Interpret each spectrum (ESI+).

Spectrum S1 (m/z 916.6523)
[133.0855,148] (C6H13O3+)
[177.1116,26]
[309.2780,1000] (C20H37O2+)
[353.3040,22]
ID: Tentatively CCCCCCCCC=CCCCCCCCC(=O)OCCOCCOCCOCCOCCOCCOCCOCCOCCOCCOCCOCCOCCOCCO or a related isomer (C46H90O16, [M+NH4]+). This scan alone may not settle the call. tR 1383 s.
Chance of each structure for C46H90O16 [M+NH4]+: CCCCCCCCC=CCCCCCCCC(=O)OCCOCCOCCOCCOCCOCCOCCOCCOCCOCCOCCOCCOCCOCCO, p=0.69; other, p=0.31

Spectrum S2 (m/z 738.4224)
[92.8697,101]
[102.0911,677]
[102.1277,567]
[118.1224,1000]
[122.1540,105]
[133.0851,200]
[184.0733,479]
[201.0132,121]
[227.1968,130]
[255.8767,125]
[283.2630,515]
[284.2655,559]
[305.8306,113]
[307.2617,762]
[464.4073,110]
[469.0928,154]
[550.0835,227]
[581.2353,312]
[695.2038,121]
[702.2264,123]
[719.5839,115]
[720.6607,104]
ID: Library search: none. Candidate ion formulas, none certain: C35H64NO15+, score 0.21. By mass alone: 118.1224 C6H16NO+, 102.1277 C6H16N+, 102.0911 C5H12NO+. tR 1387 s.

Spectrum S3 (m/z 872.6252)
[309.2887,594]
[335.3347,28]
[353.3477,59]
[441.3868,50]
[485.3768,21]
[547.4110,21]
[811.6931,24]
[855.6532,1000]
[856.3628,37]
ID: The ion is C44H90NO15+. This scan alone may not settle the call. Some main peaks are unassigned, so the spectrum may be mixed. tR 1394 s.

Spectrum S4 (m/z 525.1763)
[91.0546,22]
[141.0702,114] (C11H9+)
[147.1172,23]
[159.0808,55] (C11H11O+)
[169.0765,45]
[175.0160,32]
[184.0737,22]
[221.0367,22]
[227.0473,102] (C10H12O4P+)
[239.0473,448]
[240.0506,45]
[283.1102,61]
[295.1101,42]
[313.1208,28]
[337.0244,204] (C11H15O8P2+)
[338.0279,20]
[393.0872,77]
[413.0562,187] (C17H19O8P2+)
[414.0597,31]
[469.1190,932] (C21H27O8P2+)
[470.1223,196]
[525.1817,1000] (C25H35O8P2+ precursor)
ID: Likely formula C25H34O8P2 ([M+H]+, ion C25H35O8P2+). tR 1395 s.
Chance of each structure for C25H34O8P2 [M+H]+: CC(C)(C)c1ccc(OP2(=O)OCC3(CO2)COP(=O)(Oc2ccc(C(C)(C)C)cc2)OC3)cc1 (in silico), p=0.12; CC(C)(C)c1ccccc1OP1(=O)OCC2(CO1)COP(=O)(Oc1ccccc1C(C)(C)C)OC2 (in silico), p=0.05; other, p=0.83

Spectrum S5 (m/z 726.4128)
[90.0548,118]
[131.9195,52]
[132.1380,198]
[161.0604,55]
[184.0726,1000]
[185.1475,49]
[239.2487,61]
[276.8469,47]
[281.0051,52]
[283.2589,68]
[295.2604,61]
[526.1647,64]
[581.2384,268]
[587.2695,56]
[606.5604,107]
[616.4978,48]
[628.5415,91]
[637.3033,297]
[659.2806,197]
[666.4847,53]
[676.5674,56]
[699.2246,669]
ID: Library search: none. No confident formula. By mass alone: 132.1380 C7H18NO+, 90.0548 C3H8NO2+. tR 1401 s.

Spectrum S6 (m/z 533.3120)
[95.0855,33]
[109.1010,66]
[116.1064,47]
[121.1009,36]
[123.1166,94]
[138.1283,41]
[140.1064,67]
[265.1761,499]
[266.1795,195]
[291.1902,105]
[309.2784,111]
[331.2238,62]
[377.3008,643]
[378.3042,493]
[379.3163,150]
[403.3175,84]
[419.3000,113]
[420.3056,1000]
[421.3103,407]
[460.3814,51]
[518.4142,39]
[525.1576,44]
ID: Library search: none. No confident formula. By mass alone: 123.1166 C9H15+, 109.1010 C8H13+. tR 1407 s.

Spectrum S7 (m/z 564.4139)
[396.3000,16]
[424.2951,65] (C26H38N3O2+)
[480.3578,556] (C30H46N3O2+)
[508.3530,250] (C31H46N3O3+)
[546.4047,17]
[564.4146,1000] (C35H54N3O3+ precursor)
ID: Tentative composition C35H54N3O3+. tR 1418 s.

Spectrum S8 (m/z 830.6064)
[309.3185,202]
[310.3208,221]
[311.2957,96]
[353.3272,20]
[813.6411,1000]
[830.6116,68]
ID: Tentative composition C42H86NO14+. The selected precursor is its M+2 isotope peak. tR 1423 s.

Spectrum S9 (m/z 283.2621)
[95.0853,38] (C7H11+)
[97.0646,11] (C6H9O+)
[97.1010,40] (C7H13+)
[107.0855,11] (C8H11+)
[109.1010,35] (C8H13+)
[111.0804,10] (C7H11O+)
[111.1167,18] (C8H15+)
[121.1010,21] (C9H13+)
[123.1164,19] (C9H15+)
[125.0962,9] (C8H13O+)
[135.1165,21] (C10H15+)
[137.1321,10] (C10H17+)
[149.0592,53]
[149.1321,18] (C11H17+)
[161.0957,30]
[163.1477,9]
[227.0460,10]
[227.1059,26]
[247.2415,13] (C18H31+)
[248.2449,9]
[265.2519,32] (C18H33O+)
[283.2624,1000] (C18H35O2+ precursor)
ID: The ion is C18H35O2+. tR 1423 s.

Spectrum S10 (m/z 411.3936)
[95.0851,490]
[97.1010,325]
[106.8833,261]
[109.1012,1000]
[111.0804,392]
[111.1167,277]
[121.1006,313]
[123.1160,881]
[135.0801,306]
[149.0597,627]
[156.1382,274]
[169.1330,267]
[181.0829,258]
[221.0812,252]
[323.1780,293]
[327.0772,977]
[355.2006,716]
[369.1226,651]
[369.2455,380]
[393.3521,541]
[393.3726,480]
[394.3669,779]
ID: The ion is C25H51N2O2+. This ion alone may not settle the call. tR 1427 s.

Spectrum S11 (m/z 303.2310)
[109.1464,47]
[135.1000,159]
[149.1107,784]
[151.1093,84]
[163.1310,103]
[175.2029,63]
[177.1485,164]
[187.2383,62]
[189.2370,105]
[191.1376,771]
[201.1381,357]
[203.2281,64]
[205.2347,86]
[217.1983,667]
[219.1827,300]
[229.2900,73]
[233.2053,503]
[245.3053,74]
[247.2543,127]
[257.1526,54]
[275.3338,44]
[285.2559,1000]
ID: The ion is C20H31O2+. This scan alone may not settle the call. Some main peaks are unassigned, so the spectrum may be mixed. tR 1432 s.

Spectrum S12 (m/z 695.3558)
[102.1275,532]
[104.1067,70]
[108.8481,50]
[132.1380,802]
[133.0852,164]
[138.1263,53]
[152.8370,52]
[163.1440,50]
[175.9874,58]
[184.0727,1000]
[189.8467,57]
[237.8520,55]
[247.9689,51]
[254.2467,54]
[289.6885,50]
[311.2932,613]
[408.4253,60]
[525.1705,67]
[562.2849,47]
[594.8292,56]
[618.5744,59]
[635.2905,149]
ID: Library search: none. No confident formula. By mass alone: 132.1380 C7H18NO+, 104.1067 C5H14NO+, 102.1275 C6H16N+. tR 1434 s.

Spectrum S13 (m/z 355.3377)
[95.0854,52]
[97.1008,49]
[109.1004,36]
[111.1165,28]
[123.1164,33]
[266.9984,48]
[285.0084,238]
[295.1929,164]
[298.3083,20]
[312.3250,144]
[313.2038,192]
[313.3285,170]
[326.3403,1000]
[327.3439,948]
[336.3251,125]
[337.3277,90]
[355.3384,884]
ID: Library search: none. No confident formula. Precursor loses CO to 327.3439, C2H2O to 313.3285. By mass alone: 95.0854 C7H11+. tR 1452 s.

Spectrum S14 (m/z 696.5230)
[133.0854,140] (C6H13O3+)
[134.0886,25]
[177.1117,27]
[309.2780,866] (C20H37O2+)
[310.2811,1000]
ID: The ion is C36H74NO11+. Class: Fatty Acyls. tR 1462 s.

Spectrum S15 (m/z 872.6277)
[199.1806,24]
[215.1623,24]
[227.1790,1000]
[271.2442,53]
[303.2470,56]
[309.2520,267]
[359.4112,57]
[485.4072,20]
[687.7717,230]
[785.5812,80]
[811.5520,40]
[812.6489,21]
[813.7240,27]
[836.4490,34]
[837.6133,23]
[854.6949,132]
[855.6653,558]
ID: The ion is C44H90NO15+. This scan alone may not settle the call. Some main peaks are unassigned, so the spectrum may be mixed. tR 1467 s.

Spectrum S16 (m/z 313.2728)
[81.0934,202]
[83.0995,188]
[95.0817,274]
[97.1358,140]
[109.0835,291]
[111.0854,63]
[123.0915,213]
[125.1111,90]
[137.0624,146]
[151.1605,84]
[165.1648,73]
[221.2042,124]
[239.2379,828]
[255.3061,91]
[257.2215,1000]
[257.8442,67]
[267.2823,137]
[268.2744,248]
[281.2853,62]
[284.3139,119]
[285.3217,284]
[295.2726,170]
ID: The ion is C19H37O3+. This scan alone may not settle the call. Some main peaks are unassigned, so the spectrum may be mixed. tR 1479 s.

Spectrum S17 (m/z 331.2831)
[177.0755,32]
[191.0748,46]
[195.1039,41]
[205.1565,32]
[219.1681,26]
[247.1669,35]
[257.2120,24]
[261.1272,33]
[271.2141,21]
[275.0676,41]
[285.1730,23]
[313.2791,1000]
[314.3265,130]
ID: The ion is C19H39O4+. Some main peaks are unassigned, so the spectrum may be mixed. tR 1482 s.

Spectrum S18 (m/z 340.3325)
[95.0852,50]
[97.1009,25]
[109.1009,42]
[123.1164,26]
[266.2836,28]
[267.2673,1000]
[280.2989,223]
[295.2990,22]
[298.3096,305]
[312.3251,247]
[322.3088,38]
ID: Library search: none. Candidate ion formulas, none certain: C20H42N3O+, score 0.17. By mass alone: 95.0852 C7H11+. tR 1487 s.

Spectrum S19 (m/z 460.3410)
[95.0857,54] (C7H11+)
[109.1009,109] (C8H13+)
[123.0805,39]
[123.1168,81] (C9H15+)
[137.0954,33]
[139.0750,43] (C8H11O2+)
[140.1431,75] (C9H18N+)
[149.0592,46] (C9H9O2+)
[149.1326,46] (C11H17+)
[151.1478,72] (C11H19+)
[165.0904,33]
[167.1421,36]
[184.0744,33]
[195.1374,1000] (C12H19O2+)
[222.1570,32]
[306.3127,30]
[348.1392,33]
[348.2861,287]
[387.2539,30]
[404.2075,114]
[414.3398,60]
[442.3303,101] (C28H44NO3+)
ID: Tentative composition C28H46NO4+. tR 1488 s.

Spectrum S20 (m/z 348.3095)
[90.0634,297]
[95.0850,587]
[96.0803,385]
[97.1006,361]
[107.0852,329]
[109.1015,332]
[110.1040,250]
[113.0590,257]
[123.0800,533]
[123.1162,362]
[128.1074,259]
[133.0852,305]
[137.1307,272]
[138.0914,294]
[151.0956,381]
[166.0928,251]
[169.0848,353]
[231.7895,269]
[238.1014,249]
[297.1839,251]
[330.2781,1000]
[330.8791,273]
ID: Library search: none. No confident formula. By mass alone: 138.0914 C8H12NO+, 128.1074 C7H14NO+, 123.1162 C9H15+, 109.1015 C8H13+, 107.0852 C8H11+, 97.1006 C7H13+, 96.0803 C6H10N+, 95.0850 C7H11+. tR 1493 s.

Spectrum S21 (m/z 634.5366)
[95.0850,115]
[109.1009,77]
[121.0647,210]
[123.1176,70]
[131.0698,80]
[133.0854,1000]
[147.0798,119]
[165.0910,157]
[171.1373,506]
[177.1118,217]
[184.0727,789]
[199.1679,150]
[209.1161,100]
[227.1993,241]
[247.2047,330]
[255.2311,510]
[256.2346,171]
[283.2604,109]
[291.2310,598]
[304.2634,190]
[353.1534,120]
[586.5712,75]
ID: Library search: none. No confident formula. By mass alone: 121.0647 C8H9O+, 109.1009 C8H13+, 95.0850 C7H11+. tR 1494 s.

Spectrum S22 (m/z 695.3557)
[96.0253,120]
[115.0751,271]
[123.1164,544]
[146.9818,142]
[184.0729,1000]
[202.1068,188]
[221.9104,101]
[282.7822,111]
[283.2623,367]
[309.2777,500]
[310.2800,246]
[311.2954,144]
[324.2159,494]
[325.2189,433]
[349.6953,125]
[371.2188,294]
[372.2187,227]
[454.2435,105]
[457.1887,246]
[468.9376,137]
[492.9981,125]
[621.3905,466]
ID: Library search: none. No confident formula. By mass alone: 123.1164 C9H15+, 115.0751 C6H11O2+. tR 1500 s.

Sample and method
Organism: Homo sapiens
MS platform: LTQ Orbitrap Velos
Method: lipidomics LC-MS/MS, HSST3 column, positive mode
Material: primary lung fibroblasts
Time: 24 h
Treatment: mock infection (control)
Data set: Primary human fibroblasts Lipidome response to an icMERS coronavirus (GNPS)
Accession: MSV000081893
